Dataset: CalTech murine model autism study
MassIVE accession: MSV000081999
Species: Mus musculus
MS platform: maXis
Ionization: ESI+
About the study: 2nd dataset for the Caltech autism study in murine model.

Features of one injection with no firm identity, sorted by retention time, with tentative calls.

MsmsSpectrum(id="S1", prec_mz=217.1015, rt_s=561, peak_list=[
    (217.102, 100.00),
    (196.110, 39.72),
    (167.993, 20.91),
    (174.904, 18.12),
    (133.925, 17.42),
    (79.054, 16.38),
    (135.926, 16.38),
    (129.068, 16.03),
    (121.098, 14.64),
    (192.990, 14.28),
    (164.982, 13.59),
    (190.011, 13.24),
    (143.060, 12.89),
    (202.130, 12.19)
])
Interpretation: By mass alone: 79.054 C6H7+.

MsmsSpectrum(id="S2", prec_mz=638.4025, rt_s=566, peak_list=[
    (184.072, 100.00, "C5H15NO4P+"),
    (638.402, 34.38, "precursor"),
    (125.000, 7.42, "C2H6O4P+"),
    (636.413, 4.05),
    (185.080, 3.47),
    (186.077, 3.16),
    (104.109, 2.63),
    (436.783, 2.32)
])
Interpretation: Tentatively the lipid PC 23:1;O2 (C31H60NO10P, [M+H]+).

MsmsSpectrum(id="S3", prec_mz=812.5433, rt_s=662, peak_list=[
    (184.073, 100.00),
    (812.542, 39.70, "precursor"),
    (809.585, 29.54),
    (808.582, 23.83),
    (629.475, 21.56),
    (810.596, 20.92),
    (753.466, 19.49, "C41H70O10P+ loss of C3H9N"),
    (146.980, 12.30),
    (754.472, 10.99),
    (630.477, 9.33),
    (749.516, 8.86),
    (185.074, 7.03),
    (625.514, 6.22),
    (750.517, 4.56)
])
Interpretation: C44H79NO10P+; most likely C44H78NO10P as [M+H]+. No structure assigned. A better scan would help confirm this.
